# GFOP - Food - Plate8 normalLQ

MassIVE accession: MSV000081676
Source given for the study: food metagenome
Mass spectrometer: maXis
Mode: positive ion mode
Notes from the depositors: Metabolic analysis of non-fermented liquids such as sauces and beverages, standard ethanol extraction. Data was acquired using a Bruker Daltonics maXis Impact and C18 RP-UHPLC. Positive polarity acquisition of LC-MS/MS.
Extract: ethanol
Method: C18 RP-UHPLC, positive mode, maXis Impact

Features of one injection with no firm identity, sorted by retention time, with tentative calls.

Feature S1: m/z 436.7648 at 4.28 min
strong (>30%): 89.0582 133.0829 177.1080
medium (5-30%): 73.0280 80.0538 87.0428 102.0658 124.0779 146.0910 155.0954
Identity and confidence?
Low-mass fragments fit 102.0658 C3H8N3O+, 73.0280 C3H5O2+.

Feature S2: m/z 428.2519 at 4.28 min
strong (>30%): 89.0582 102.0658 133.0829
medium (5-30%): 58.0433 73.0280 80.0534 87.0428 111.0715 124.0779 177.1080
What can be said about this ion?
Low-mass fragments fit 102.0658 C3H8N3O+, 73.0280 C3H5O2+.

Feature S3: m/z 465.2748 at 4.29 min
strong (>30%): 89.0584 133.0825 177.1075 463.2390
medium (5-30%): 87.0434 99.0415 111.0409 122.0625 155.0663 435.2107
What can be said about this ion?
Low-mass fragments fit 87.0434 C4H7O2+.

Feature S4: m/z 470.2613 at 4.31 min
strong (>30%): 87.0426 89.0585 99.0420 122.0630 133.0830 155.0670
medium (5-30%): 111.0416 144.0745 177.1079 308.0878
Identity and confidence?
No annotation.

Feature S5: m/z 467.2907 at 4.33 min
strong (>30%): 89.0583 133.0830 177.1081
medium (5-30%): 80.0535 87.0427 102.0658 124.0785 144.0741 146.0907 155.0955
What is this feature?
Low-mass fragments fit 102.0658 C3H8N3O+.

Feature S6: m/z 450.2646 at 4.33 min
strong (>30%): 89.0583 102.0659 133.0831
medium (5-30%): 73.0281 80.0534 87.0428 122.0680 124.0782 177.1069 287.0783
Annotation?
Low-mass fragments fit 102.0659 C3H8N3O+, 73.0281 C3H5O2+.

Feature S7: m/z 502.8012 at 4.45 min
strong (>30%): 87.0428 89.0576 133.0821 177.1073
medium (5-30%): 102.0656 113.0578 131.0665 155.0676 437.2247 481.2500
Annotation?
Low-mass fragments fit 102.0656 C3H8N3O+.

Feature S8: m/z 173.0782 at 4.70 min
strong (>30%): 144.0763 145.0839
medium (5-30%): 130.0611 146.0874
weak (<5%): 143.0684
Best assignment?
Losses from the precursor: CO to 145.0839. Low-mass fragments fit 144.0763 C5H10N3O2+.

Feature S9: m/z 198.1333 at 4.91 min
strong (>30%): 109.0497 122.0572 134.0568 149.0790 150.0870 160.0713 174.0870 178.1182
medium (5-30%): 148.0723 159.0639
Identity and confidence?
Unknown.

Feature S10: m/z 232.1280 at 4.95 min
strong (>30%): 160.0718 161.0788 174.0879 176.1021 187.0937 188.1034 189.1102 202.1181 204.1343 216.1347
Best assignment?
Losses from the precursor: CH2O to 202.1181.

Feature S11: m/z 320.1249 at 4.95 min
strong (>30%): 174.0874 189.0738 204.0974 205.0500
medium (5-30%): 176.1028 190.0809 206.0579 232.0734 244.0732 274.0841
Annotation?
Losses from the precursor: C2H6O to 274.0841. Ranked ion formulas (unconfirmed): C15H18N3O5+, score 0.24.

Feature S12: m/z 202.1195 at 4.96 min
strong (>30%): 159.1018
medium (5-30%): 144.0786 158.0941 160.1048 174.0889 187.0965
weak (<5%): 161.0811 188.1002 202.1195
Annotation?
Losses from the precursor: C2H4 to 174.0889. Low-mass fragments fit 159.1018 C8H15O3+.

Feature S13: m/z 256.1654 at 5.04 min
strong (>30%): 228.1348 [C10H18N3O3+ loss of C2H4] 256.1661 [precursor]
medium (5-30%): 198.0880 [C8H12N3O3+ loss of C4H10] 199.1324 [C11H19O3+ loss of CH3N3] 212.1016 [C9H14N3O3+ loss of C3H8] 227.1258 229.1378
weak (<5%): 200.1376 226.1217 239.1279
What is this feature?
Tentative composition C12H22N3O3+. This spectrum alone may not be enough to confirm it.

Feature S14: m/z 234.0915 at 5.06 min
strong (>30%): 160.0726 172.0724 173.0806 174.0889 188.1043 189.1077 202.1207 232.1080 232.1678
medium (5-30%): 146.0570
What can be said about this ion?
Unknown.

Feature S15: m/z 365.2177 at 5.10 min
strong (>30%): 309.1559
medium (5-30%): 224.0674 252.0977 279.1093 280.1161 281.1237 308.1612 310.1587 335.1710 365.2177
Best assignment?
Losses from the precursor: C4H8 to 309.1559. Ranked ion formulas (unconfirmed): C18H29N4O4+, score 0.09.

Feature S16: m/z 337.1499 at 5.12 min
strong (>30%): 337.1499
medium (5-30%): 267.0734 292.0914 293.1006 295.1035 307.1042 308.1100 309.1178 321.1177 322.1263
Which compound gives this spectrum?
Losses from the precursor: C2H4 to 309.1178, C3H6 to 295.1035, C2H7N to 292.0914.

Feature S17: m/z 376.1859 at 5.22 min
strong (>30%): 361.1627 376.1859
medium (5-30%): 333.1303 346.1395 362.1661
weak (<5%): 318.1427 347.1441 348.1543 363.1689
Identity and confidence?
Ranked ion formulas (unconfirmed): C19H26N3O5+, score 0.09.

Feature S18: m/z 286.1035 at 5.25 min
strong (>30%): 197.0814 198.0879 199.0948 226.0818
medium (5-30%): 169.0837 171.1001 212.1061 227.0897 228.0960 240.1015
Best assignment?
Losses from the precursor: C2H4O2 to 226.0818. Ranked ion formulas (unconfirmed): C11H16N3O6+, score 0.81. Top candidate: [M+H]+ of C11H15N3O6. Assuming C11H16N3O6+: fragment formulas: 226.0818 C9H12N3O4+, 198.0879 C8H12N3O3+, 197.0814 C10H13O4+.

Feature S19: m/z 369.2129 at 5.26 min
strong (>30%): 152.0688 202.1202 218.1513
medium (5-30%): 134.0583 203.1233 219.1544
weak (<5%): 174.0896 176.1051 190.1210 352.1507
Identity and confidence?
Ranked ion formulas (unconfirmed): C17H29N4O5+, score 0.08.

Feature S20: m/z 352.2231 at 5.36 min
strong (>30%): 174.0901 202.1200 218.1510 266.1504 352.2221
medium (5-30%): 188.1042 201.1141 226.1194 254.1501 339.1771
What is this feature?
Ranked ion formulas (unconfirmed): C18H30N3O4+, score 0.24.

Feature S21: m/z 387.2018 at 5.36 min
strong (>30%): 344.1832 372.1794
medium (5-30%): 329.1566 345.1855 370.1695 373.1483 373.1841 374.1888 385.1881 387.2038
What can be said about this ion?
Ranked ion formulas (unconfirmed): C19H31O8+, score 0.28.

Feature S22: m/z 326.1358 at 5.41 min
strong (>30%): 254.0789 [C13H13NNaO3+ loss of C4H8O] 269.1017 [C14H16NNaO3+•]
medium (5-30%): 240.0978 242.1176 [C15H16NO2+ loss of C2H5NaO2] 252.0602 255.0803 268.0935 [C14H15NNaO3+ loss of C3H6O] 270.1048 284.1257 [C15H19NNaO3+ loss of C2H2O] 311.1701
Identity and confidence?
Tentative composition C17H21NNaO4+.

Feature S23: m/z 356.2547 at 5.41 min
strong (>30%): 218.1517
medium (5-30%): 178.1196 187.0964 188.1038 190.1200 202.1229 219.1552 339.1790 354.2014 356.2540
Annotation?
Ranked ion formulas (unconfirmed): C18H34N3O4+, score 0.13.

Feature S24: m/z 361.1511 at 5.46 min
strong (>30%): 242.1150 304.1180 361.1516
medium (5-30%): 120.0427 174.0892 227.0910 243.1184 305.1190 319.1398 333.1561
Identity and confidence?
Ranked ion formulas (unconfirmed): C17H21N4O5+, score 0.56. Top candidate: [M+H]+ of C17H20N4O5. Assuming C17H21N4O5+: fragment formulas: 333.1561 C16H21N4O4+, 319.1398 C15H19N4O4+, 304.1180 C16H18NO5+, 227.0910 C11H15O5+.

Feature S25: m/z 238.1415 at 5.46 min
strong (>30%): 138.0897 [C6H13NNaO+] 150.0896 [C7H13NNaO+ loss of C4H8O2] 164.1053 [C8H15NNaO+ loss of C3H6O2] 192.1000 [C9H15NNaO2+ loss of C2H6O]
medium (5-30%): 122.0944 [C6H13NNa+] 136.1102 [C7H15NNa+] 148.0749 149.0809 151.0930 178.1210 [C9H17NNaO+ loss of C2H4O2]
Best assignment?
Tentative composition C11H21NNaO3+.

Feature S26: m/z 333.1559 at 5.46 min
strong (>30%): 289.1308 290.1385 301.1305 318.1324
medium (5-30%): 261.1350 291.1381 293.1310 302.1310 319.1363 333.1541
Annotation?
Losses from the precursor: CH4O to 301.1305. Ranked ion formulas (unconfirmed): C16H21N4O4+, score 0.29.

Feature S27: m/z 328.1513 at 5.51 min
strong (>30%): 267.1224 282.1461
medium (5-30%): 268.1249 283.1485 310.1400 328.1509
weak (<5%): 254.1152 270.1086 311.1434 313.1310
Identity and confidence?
Losses from the precursor: H2O to 310.1400, CH2O2 to 282.1461. Ranked ion formulas (unconfirmed): C14H22N3O6+, score 0.40; C17H23NNaO4+, score 0.31; C12H27NO7P+, score 0.10.

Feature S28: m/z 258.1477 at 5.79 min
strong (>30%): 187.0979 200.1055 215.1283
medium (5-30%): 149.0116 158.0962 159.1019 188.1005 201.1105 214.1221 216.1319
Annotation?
Low-mass fragments fit 158.0962 C11H12N+.

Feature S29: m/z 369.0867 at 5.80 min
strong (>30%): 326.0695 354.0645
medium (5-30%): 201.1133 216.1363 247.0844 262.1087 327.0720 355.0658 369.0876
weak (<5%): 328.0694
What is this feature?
Ranked ion formulas (unconfirmed): C14H17N4O6S+, score 0.23.

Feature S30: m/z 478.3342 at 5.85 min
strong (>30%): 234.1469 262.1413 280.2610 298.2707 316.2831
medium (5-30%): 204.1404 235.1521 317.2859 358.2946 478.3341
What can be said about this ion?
Losses from the precursor: C6H10O5 to 316.2831, C6H12O6 to 298.2707.
